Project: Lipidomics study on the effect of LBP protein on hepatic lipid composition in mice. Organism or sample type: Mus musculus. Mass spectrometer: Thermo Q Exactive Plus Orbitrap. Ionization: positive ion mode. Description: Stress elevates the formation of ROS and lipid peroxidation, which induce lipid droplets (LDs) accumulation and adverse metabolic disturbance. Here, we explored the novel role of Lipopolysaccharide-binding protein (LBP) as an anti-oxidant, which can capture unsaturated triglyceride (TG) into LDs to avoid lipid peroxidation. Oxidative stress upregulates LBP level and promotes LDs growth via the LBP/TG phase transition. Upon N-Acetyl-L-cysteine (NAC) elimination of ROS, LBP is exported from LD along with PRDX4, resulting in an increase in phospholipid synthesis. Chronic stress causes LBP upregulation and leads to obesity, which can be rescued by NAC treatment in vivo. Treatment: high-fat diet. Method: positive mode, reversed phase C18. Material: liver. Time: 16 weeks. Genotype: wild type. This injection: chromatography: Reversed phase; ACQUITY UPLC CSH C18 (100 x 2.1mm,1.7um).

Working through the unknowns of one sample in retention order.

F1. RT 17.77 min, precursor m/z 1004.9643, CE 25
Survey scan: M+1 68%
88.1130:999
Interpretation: Best ion formula, uncertain: C64H126NO6+. A better scan would help confirm this. Estimated probability 0.77.

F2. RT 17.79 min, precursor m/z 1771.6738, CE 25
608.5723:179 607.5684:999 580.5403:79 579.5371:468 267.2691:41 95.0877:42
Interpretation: Best ion formula, uncertain: C112H220NO12+. Another ion of the same compound would help confirm this. Much of the strong signal is not assigned to this ion.

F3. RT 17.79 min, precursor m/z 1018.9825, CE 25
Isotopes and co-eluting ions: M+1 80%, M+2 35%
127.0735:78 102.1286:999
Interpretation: Best ion formula, uncertain: C65H128NO6+. Class: Glycerolipids. A better scan would help confirm this. Estimated probability 0.83.

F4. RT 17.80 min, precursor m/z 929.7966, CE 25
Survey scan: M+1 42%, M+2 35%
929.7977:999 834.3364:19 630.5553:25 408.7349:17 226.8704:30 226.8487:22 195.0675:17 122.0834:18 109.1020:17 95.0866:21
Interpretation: Composition C57H110KO6+; not identified further. Another ion of the same compound would help confirm this.

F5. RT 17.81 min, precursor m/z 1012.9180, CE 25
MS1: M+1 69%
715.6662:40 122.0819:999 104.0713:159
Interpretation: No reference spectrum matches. No confident formula. By mass alone: 122.0819 C4H12NO3+, 104.0713 C4H10NO2+.

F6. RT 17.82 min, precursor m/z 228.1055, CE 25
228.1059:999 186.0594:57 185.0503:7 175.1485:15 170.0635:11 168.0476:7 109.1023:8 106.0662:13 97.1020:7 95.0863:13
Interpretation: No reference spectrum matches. No confident formula. Precursor loses C3H6 to 186.0594. By mass alone: 109.1023 C8H13+, 106.0662 C7H8N+, 97.1020 C7H13+, 95.0863 C7H11+. The spectrum may be mixed.

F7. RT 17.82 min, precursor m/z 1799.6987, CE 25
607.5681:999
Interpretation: Composition C114H224NO12+; not identified further. Another ion of the same compound would help confirm this. Much of the strong signal is not assigned to this ion.

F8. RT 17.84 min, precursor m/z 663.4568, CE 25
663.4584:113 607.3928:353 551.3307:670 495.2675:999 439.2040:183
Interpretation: Best ion formula, uncertain: C42H64O4P+. Another ion of the same compound would help confirm this.
